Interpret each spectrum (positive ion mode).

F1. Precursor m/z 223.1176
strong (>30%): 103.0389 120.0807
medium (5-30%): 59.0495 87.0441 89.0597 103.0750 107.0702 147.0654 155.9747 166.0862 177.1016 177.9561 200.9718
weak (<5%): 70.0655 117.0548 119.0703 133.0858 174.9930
Fragments with one fitting formula: 120.0807 C8H10N+, 107.0702 C4H11O3+, 103.0389 C4H7O3+, 89.0597 C4H9O2+, 87.0441 C4H7O2+, 59.0495 C3H7O+. RT = 52 s

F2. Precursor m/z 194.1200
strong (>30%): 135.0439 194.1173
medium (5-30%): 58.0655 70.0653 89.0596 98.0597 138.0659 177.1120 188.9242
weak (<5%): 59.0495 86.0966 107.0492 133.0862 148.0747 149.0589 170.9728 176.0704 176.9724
Fragments with one fitting formula: 89.0596 C4H9O2+, 58.0655 C3H8N+. RT = 49 s

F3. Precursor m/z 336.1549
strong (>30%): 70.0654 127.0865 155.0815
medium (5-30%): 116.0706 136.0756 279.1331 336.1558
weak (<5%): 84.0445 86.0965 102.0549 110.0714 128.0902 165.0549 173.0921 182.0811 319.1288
[M+H]+ of C16H21N3O5; probably Gly-Pro-Tyr, NCC(=O)N1CCCC1C(=O)NC(Cc1ccc(O)cc1)C(=O)O or a near isomer. RT = 37 s.
Ranked candidates for C16H21N3O5 [M+H]+: Gly-Pro-Tyr, NCC(=O)N1CCCC1C(=O)NC(Cc1ccc(O)cc1)C(=O)O (73%); other (27%)
Annotated peaks: 70.0654 C4H8N+; 116.0706 C5H10NO2+; 127.0865 C6H11N2O+; 136.0756 C8H10NO+; 155.0815 C7H11N2O2+; 279.1331 C14H19N2O4+ (C2H3NO lost); 336.1558 C16H22N3O5+ precursor

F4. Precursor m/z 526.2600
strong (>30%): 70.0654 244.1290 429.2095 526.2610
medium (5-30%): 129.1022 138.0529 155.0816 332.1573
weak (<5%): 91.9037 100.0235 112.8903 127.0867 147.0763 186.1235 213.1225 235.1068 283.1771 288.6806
[M+Na]+ of C25H37N5O6; a weak lead is O=C(O)C1CCCN1C(=O)C1CCCN1C(=O)C1CCCN1C(=O)C1CCCN1C(=O)C1CCCN1 or something close to it. Another ion of the same compound would help confirm this. RT = 46 s.
Annotated peaks: 70.0654 C4H8N+; 127.0867 C6H11N2O+; 129.1022 C6H13N2O+; 138.0529 C5H9NNaO2+; 147.0763 C5H11N2O3+; 155.0816 C7H11N2O2+; 186.1235 C8H16N3O2+; 213.1225 C10H17N2O3+; 235.1068 C12H15N2O3+; 244.1290 C10H18N3O4+; 429.2095 C20H30N4NaO5+ (C5H7NO lost); 526.2610 C25H37N5NaO6+ precursor

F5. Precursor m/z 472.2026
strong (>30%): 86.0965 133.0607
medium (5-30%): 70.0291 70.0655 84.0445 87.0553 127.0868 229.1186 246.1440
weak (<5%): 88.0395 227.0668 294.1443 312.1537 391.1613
Ion formula probably C19H30N5O9+. RT = 54 s.
Ranked candidates for C19H29N5O9 [M+H]+: CC(C)CC(NC(=O)C(CC(=O)O)NC(=O)C1CCC(=O)N1)C(=O)NC(CC(N)=O)C(=O)O (in silico) (15%); other (85%)
Annotated peaks: 70.0291 C3H4NO+; 70.0655 C4H8N+; 84.0445 C4H6NO+; 86.0965 C5H12N+; 87.0553 C3H7N2O+; 127.0868 C6H11N2O+; 133.0607 C4H9N2O3+; 229.1186 C10H17N2O4+; 246.1440 C10H20N3O4+

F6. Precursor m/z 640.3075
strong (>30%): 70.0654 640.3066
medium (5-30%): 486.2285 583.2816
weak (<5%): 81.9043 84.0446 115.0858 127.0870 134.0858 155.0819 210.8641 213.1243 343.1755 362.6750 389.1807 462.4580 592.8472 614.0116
C29H43N7NaO8+; most likely C29H43N7O8 as [M+Na]+. No structure assigned. Likely class: Polypeptides. Another ion of the same compound would help confirm this. RT = 39 s.
Annotated peaks: 70.0654 C4H8N+; 84.0446 C4H6NO+; 115.0858 C5H11N2O+; 127.0870 C6H11N2O+; 155.0819 C7H11N2O2+; 640.3066 C29H43N7NaO8+ precursor

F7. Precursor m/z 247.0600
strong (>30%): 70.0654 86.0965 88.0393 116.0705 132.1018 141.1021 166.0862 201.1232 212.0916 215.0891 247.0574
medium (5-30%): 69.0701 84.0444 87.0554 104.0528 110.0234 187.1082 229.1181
Fragments with one fitting formula: 116.0705 C5H10NO2+, 110.0234 C5H4NO2+, 88.0393 C3H6NO2+, 87.0554 C3H7N2O+, 86.0965 C5H12N+, 84.0444 C4H6NO+, 70.0654 C4H8N+. RT = 33 s

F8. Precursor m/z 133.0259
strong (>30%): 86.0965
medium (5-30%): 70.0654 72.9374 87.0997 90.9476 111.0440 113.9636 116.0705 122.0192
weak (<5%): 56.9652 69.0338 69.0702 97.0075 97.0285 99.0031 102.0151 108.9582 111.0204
Not annotated. RT = 36 s

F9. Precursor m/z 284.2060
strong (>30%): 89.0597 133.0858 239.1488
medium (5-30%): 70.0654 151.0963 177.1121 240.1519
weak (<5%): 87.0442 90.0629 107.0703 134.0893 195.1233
[M+NH4]+ of C12H26O6; best candidate, uncertain: 3,6,9,12,15-Pentaoxaheptadecan-1-ol, CCOCCOCCOCCOCCOCCO. Likely class: Organooxygen compounds. RT = 45 s.
Ranked candidates for C12H26O6 [M+NH4]+: 3,6,9,12,15-Pentaoxaheptadecan-1-ol, CCOCCOCCOCCOCCOCCO (55%); other (45%)
Annotated peaks: 89.0597 C4H9O2+; 133.0858 C6H13O3+; 151.0963 C6H15O4+; 195.1233 C8H19O5+ (C4H11NO lost); 239.1488 C10H23O6+ (C2H7N lost)

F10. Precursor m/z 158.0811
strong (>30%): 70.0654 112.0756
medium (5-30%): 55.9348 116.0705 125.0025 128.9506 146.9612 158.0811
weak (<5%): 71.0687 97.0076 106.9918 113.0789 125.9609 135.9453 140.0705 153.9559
[M+H]+ of C7H11NO3, probably N-acetylproline, CC(=O)N1CCCC1C(=O)O. RT = 32 s.
Ranked candidates for C7H11NO3 [M+H]+: N-acetylproline, CC(=O)N1CCCC1C(=O)O (71%); other (29%)
Annotated peaks: 70.0654 C4H8N+ pyrrolinium (proline/pyrrolidine immonium); 112.0756 C6H10NO+ (CH2O2 lost); 116.0705 C5H10NO2+ (C2H2O lost); 140.0705 C7H10NO2+ (H2O lost); 158.0811 C7H12NO3+ precursor

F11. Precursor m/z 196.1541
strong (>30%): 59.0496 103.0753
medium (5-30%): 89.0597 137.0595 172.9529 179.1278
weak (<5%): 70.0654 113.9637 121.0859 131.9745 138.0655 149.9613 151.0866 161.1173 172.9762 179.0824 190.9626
[M+NH4]+ of C8H18O4; probably 2-(2-(2-ethoxyethoxy)ethoxy)ethanol, COCCOCCOCCOC or a near isomer. Likely class: Organooxygen compounds. RT = 54 s.
Ranked candidates for C8H18O4 [M+NH4]+: 2-(2-(2-ethoxyethoxy)ethoxy)ethanol, COCCOCCOCCOC (49%); 1-[2-(2-methoxyethoxy)ethoxy]propan-2-ol, COCCOCCOCC(C)O (4%); other (47%)
Annotated peaks: 59.0496 C3H7O+; 89.0597 C4H9O2+; 103.0753 C5H11O2+ (C3H11NO2 lost); 179.1278 C8H19O4+ (NH3 lost)

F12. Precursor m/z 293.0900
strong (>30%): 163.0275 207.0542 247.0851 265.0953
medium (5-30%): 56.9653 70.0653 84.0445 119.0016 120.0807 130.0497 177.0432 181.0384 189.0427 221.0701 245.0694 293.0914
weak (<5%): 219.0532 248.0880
Mass differences fit CO to 265.0953, CH2O2 to 247.0851. Fragments with one fitting formula: 130.0497 C5H8NO3+, 120.0807 C8H10N+, 84.0445 C4H6NO+, 70.0653 C4H8N+. RT = 49 s

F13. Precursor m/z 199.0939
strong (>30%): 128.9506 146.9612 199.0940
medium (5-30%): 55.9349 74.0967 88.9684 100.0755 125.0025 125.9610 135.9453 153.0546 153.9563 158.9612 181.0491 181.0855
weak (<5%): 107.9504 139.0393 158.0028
Fragments with one fitting formula: 153.0546 C8H9O3+, 139.0393 C7H7O3+. RT = 43 s

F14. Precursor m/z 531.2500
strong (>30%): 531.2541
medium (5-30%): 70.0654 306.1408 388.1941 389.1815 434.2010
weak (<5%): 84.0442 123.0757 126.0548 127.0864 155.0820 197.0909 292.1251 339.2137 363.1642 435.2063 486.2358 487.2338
Fragments with one fitting formula: 127.0864 C6H11N2O+, 126.0548 C6H8NO2+, 84.0442 C4H6NO+, 70.0654 C4H8N+. RT = 40 s

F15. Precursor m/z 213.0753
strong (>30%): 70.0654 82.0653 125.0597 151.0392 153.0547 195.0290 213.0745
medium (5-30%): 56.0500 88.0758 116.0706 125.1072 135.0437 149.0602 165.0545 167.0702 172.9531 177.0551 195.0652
Mass differences fit H2O to 195.0652, 2 H2O to 177.0551, CH2O2 to 167.0702, C2H4O2 to 153.0547. Fragments with one fitting formula: 153.0547 C8H9O3+, 125.0597 C7H9O2+, 82.0653 C5H8N+, 70.0654 C4H8N+, 56.0500 C3H6N+. RT = 47 s

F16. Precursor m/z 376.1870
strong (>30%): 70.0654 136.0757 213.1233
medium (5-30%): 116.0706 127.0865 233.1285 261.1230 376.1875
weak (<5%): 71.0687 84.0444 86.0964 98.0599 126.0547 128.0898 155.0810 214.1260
[M+H]+ of C19H25N3O5; probably Tyr-Pro-Pro, NC(Cc1ccc(O)cc1)C(=O)N1CCCC1C(=O)N1CCCC1C(=O)O or a near isomer. Likely class: Polypeptides. RT = 37 s.
Ranked candidates for C19H25N3O5 [M+H]+: Tyr-Pro-Pro, NC(Cc1ccc(O)cc1)C(=O)N1CCCC1C(=O)N1CCCC1C(=O)O (75%); other (25%)
Annotated peaks: 70.0654 C4H8N+; 116.0706 C5H10NO2+; 127.0865 C6H11N2O+; 136.0757 C8H10NO+; 213.1233 C10H17N2O3+; 233.1285 C13H17N2O2+; 261.1230 C14H17N2O3+; 376.1875 C19H26N3O5+ precursor

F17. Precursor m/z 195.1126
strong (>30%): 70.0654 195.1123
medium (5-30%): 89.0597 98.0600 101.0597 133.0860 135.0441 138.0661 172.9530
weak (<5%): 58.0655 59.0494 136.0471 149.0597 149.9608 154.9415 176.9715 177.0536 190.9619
C10H15N2O2+; most likely C10H14N2O2 as [M+H]+. No structure assigned. RT = 44 s.
Ranked candidates for C10H14N2O2 [M+H]+: O=C1C2CCCN2C(=O)C2CCCN12 (48%); C=CCC1NC(=O)C2CCCN2C1=O (3%); other (49%)
Annotated peaks: 58.0655 C3H8N+; 59.0494 C3H7O+; 70.0654 C4H8N+; 98.0600 C5H8NO+ (C5H7NO lost); 101.0597 C5H9O2+ (C5H6N2 lost); 135.0441 C8H7O2+ (C2H8N2 lost); 149.0597 C9H9O2+ (CH6N2 lost); 195.1123 C10H15N2O2+ precursor

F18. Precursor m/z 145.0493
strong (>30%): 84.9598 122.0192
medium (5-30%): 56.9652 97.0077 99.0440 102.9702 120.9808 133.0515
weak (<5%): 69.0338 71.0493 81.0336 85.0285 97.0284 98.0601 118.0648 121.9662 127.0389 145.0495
Ion formula probably C6H9O4+. Much of the strong signal is not assigned to this ion. RT = 54 s

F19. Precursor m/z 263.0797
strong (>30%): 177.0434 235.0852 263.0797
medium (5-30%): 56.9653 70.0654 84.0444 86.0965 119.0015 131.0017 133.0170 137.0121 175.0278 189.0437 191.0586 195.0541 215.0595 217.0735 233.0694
Likely metal adduct ion. RT = 56 s

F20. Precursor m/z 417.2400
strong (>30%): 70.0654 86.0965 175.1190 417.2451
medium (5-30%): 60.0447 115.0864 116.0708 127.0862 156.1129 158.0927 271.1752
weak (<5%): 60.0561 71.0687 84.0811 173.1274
Fragments with one fitting formula: 156.1129 C7H14N3O+, 116.0708 C5H10NO2+, 115.0864 C5H11N2O+, 86.0965 C5H12N+, 70.0654 C4H8N+, 60.0447 C2H6NO+. RT = 48 s

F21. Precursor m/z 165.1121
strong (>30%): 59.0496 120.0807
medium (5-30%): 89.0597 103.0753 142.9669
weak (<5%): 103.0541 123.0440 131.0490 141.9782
Fragments with one fitting formula: 120.0807 C8H10N+, 103.0753 C5H11O2+, 89.0597 C4H9O2+, 59.0496 C3H7O+. RT = 38 s

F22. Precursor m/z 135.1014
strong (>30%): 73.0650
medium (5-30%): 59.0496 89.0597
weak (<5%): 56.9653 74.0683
[M+H]+ of C6H14O3, probably 2-(2-Ethoxyethoxy)ethanol, CCOCCOCCO. Likely class: Organooxygen compounds. RT = 41 s.
Ranked candidates for C6H14O3 [M+H]+: 2-(2-Ethoxyethoxy)ethanol, CCOCCOCCO (80%); other (20%)
Annotated peaks: 59.0496 C3H7O+ (C3H8O2 lost); 73.0650 C4H9O+ (C2H6O2 lost); 89.0597 C4H9O2+ (C2H6O lost)

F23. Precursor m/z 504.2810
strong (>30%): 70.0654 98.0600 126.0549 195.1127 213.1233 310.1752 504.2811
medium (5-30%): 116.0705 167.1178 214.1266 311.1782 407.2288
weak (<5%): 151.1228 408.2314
[M+H]+ of C25H37N5O6; a weak lead is O=C(O)C1CCCN1C(=O)C1CCCN1C(=O)C1CCCN1C(=O)C1CCCN1C(=O)C1CCCN1 or something close to it. RT = 45 s.
Ranked candidates for C25H37N5O6 [M+H]+: O=C(O)C1CCCN1C(=O)C1CCCN1C(=O)C1CCCN1C(=O)C1CCCN1C(=O)C1CCCN1 (58%); other (42%)
Annotated peaks: 70.0654 C4H8N+; 98.0600 C5H8NO+; 116.0705 C5H10NO2+; 126.0549 C6H8NO2+; 167.1178 C9H15N2O+; 195.1127 C10H15N2O2+; 213.1233 C10H17N2O3+; 310.1752 C15H24N3O4+; 407.2288 C20H31N4O5+ (C5H7NO lost); 504.2811 C25H38N5O6+ precursor

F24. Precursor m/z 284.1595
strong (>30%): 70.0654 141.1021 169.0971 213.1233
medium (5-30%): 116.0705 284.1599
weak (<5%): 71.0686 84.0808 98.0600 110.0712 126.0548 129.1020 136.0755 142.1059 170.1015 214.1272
[M+H]+ of C13H21N3O4; probably Ala-Pro-Pro, CC(N)C(=O)N1CCCC1C(=O)N1CCCC1C(=O)O or a near isomer. RT = 31 s.
Ranked candidates for C13H21N3O4 [M+H]+: Ala-Pro-Pro, CC(N)C(=O)N1CCCC1C(=O)N1CCCC1C(=O)O (78%); other (22%)
Annotated peaks: 70.0654 C4H8N+; 116.0705 C5H10NO2+; 141.1021 C7H13N2O+; 169.0971 C8H13N2O2+; 213.1233 C10H17N2O3+ (C3H5NO lost); 284.1599 C13H22N3O4+ precursor

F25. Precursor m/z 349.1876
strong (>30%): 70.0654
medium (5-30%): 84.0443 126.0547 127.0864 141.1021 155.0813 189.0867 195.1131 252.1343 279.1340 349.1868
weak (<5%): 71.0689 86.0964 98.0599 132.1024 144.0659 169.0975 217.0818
C17H25N4O4+; most likely C17H24N4O4 as [M+H]+. No structure assigned. A better scan would help confirm this. RT = 44 s.
Ranked candidates: O=C1NCC(=O)N2CCCC2C(=O)N2CCCC2C(=O)N2CCCC12 as [M+H]+ (in silico) (11%); O=C(O)C1CCCN1C(=O)CNC(=O)C1CCCN1C(=O)C1CCCN1 as [M+H-H2O]+ (in silico) (3%); other (86%)
Annotated peaks: 70.0654 C4H8N+; 84.0443 C4H6NO+; 86.0964 C5H12N+; 98.0599 C5H8NO+; 126.0547 C6H8NO2+; 127.0864 C6H11N2O+; 141.1021 C7H13N2O+; 155.0813 C7H11N2O2+; 169.0975 C8H13N2O2+; 189.0867 C7H13N2O4+; 195.1131 C10H15N2O2+; 252.1343 C12H18N3O3+ (C5H7NO lost); 279.1340 C14H19N2O4+ (C3H6N2 lost); 349.1868 C17H25N4O4+ precursor

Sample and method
Source: Homo sapiens
Instrument: Q Exactive
Preparation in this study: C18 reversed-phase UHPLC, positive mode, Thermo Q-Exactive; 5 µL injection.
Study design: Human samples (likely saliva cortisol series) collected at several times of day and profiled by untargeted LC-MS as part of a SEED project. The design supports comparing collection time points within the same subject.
Run details: method: C18 reversed-phase, positive mode, Q Exactive; time: 12:00
Data set: SEED - - part 1 Jan 2018
